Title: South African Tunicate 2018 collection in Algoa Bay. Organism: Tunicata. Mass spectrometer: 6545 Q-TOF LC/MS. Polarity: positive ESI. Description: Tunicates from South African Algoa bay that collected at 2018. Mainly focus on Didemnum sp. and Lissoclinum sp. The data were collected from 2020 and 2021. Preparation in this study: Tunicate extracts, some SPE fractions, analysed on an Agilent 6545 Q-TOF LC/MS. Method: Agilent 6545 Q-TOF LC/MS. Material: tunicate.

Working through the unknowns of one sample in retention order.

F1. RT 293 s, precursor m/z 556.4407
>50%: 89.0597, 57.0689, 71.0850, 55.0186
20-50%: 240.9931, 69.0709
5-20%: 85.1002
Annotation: Likely Octaethylene glycol monododecyl ether, CCCCCCCCCCCCOCCOCCOCCOCCOCCOCCOCCOCCO or a close isomer (C28H58O9, [M+NH4]+).
Peak formulas, by exact mass: 89.0597 C4H9O2+; 85.1002 C6H13+; 71.0850 C5H11+; 57.0689 C4H9+; 55.0186 C3H3O+
Candidates for C28H58O9 [M+NH4]+, with the chance of each: Octaethylene glycol monododecyl ether, CCCCCCCCCCCCOCCOCCOCCOCCOCCOCCOCCOCCO 71%; other 29%

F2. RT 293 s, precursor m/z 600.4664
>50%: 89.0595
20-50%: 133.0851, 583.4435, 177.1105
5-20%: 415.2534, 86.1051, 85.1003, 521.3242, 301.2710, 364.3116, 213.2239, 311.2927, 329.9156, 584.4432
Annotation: [M+NH4]+ of C30H62O10; a weak lead is Polidocanol, CCCCCCCCCCCCOCCOCCOCCOCCOCCOCCOCCOCCOCCO or something close to it. A better scan would help confirm this.
Peak formulas, by exact mass: 583.4435 C30H63O10+; 415.2534 C18H39O10+; 311.2927 C20H39O2+; 133.0851 C6H13O3+; 89.0595 C4H9O2+; 85.1003 C6H13+
Candidates for C30H62O10 [M+NH4]+, with the chance of each: Polidocanol, CCCCCCCCCCCCOCCOCCOCCOCCOCCOCCOCCOCCOCCO 58%; CCCCCCCOCCOCCOCCOCCOCCOCCOCCOCCOCCOCCCCC 5%; CCCCCCCCCCCCC(O)COCCOCCOCCOCCOCCOCCOCCOCCO 4%; other 33%

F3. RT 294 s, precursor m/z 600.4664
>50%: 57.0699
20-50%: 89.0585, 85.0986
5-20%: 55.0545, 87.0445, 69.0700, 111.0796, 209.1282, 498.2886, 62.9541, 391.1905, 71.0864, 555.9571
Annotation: Likely Polidocanol, CCCCCCCCCCCCOCCOCCOCCOCCOCCOCCOCCOCCOCCO or a close isomer (C30H62O10, [M+NH4]+). Likely class: Organooxygen compounds.
Peak formulas, by exact mass: 111.0796 C7H11O+; 87.0445 C4H7O2+; 71.0864 C5H11+; 69.0700 C5H9+; 57.0699 C4H9+; 55.0545 C4H7+
Candidates for C30H62O10 [M+NH4]+, with the chance of each: Polidocanol, CCCCCCCCCCCCOCCOCCOCCOCCOCCOCCOCCOCCOCCO 73%; other 27%

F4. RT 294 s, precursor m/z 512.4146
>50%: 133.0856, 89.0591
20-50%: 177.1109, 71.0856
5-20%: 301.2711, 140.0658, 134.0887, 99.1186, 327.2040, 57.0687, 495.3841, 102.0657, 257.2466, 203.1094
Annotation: [M+NH4]+ of C26H54O8; a weak lead is Dodecylheptaglycol, CCCCCCCCCCCCOCCOCCOCCOCCOCCOCCOCCO or something close to it.
Peak formulas, by exact mass: 257.2466 C16H33O2+; 133.0856 C6H13O3+; 89.0591 C4H9O2+; 71.0856 C5H11+
Candidates for C26H54O8 [M+NH4]+, with the chance of each: Dodecylheptaglycol, CCCCCCCCCCCCOCCOCCOCCOCCOCCOCCOCCO 51%; CCCCCCCOCCOCCOCCOCCOCCOCCOCCOCCCCC 5%; CCCCCCOCCOCCOCCOCCOCCOCCOCCOCCCCCC 4%; other 40%

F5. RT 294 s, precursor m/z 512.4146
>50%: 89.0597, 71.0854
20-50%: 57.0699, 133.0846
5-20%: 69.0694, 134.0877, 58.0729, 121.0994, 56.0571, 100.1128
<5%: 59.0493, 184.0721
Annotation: [M+NH4]+ of C26H54O8; a weak lead is Dodecylheptaglycol, CCCCCCCCCCCCOCCOCCOCCOCCOCCOCCOCCO or something close to it. Likely class: Organooxygen compounds.
Peak formulas, by exact mass: 89.0597 C4H9O2+; 71.0854 C5H11+; 69.0694 C5H9+; 59.0493 C3H7O+; 57.0699 C4H9+
Candidates for C26H54O8 [M+NH4]+, with the chance of each: Dodecylheptaglycol, CCCCCCCCCCCCOCCOCCOCCOCCOCCOCCOCCO 50%; other 50%

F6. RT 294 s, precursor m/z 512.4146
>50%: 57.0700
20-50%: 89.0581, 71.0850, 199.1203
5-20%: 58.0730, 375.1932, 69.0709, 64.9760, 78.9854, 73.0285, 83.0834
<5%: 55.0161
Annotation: Ion formula C26H58NO8+; adduct and structure open. A better scan would help confirm this.
Peak formulas, by exact mass: 73.0285 C3H5O2+; 71.0850 C5H11+; 57.0700 C4H9+

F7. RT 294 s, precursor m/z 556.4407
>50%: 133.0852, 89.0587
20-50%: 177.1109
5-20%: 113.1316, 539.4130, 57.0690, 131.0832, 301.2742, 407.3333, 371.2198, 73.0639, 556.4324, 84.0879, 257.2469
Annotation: [M+NH4]+ of C28H58O9; a weak lead is Octaethylene glycol monododecyl ether, CCCCCCCCCCCCOCCOCCOCCOCCOCCOCCOCCOCCO or something close to it. Likely class: Organooxygen compounds. A better scan would help confirm this.
Peak formulas, by exact mass: 539.4130 C28H59O9+; 301.2742 C18H37O3+; 257.2469 C16H33O2+; 133.0852 C6H13O3+; 113.1316 C8H17+; 89.0587 C4H9O2+; 73.0639 C4H9O+; 57.0690 C4H9+
Candidates for C28H58O9 [M+NH4]+, with the chance of each: Octaethylene glycol monododecyl ether, CCCCCCCCCCCCOCCOCCOCCOCCOCCOCCOCCOCCO 70%; other 30%

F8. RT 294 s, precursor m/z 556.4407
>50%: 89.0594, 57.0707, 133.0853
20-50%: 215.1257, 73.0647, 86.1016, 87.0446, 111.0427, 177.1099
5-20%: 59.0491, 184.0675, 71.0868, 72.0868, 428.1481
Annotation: [M+NH4]+ of C28H58O9; a weak lead is Octaethylene glycol monododecyl ether, CCCCCCCCCCCCOCCOCCOCCOCCOCCOCCOCCOCCO or something close to it.
Peak formulas, by exact mass: 133.0853 C6H13O3+; 89.0594 C4H9O2+; 87.0446 C4H7O2+; 73.0647 C4H9O+; 59.0491 C3H7O+; 57.0707 C4H9+
Candidates for C28H58O9 [M+NH4]+, with the chance of each: Octaethylene glycol monododecyl ether, CCCCCCCCCCCCOCCOCCOCCOCCOCCOCCOCCOCCO 69%; other 31%
